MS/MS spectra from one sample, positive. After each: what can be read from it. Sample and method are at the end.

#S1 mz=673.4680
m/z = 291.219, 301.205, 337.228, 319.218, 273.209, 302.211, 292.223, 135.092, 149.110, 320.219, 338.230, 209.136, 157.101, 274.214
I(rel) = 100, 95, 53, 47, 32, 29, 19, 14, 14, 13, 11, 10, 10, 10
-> Low-mass fragments fit 135.092 C8H11N2+. No confident formula. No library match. It comes off at 281 s.

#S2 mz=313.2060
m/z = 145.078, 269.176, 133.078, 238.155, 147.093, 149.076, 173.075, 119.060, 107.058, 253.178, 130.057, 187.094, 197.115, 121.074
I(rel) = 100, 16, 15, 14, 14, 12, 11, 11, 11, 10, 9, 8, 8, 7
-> No confident formula. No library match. It comes off at 302 s.

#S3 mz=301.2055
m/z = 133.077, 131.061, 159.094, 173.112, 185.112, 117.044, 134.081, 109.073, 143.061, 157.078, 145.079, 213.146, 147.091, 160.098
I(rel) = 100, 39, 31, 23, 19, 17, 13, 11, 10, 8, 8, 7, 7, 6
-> No confident formula. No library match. It comes off at 328 s.

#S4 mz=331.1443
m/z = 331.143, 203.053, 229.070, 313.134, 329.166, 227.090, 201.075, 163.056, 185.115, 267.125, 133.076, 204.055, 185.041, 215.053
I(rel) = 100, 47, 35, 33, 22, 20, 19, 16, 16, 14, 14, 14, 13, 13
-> Precursor loses H2O to 313.134. Low-mass fragments fit 133.076 C8H9N2+. No confident formula. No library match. It comes off at 258 s.

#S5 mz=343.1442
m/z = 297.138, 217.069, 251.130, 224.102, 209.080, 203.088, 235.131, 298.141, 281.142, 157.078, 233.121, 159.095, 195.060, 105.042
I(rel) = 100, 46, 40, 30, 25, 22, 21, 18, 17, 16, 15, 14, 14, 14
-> Precursor loses CH2O2 to 297.138. Tentative formulas, best first: C14H23N4O4S+, score 0.11. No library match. It comes off at 196 s.

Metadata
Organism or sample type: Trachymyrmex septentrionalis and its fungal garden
Mass spectrometer: impact HD
Sample: material: fungus garden; extract: dichloromethane:methanol 2:1; latitude and longitude as deposited: 39.78 N, 74.63 W; chamber: top
Project: Trachymyrmex septentrionalis fungus gardens - NJ2017-NC2019
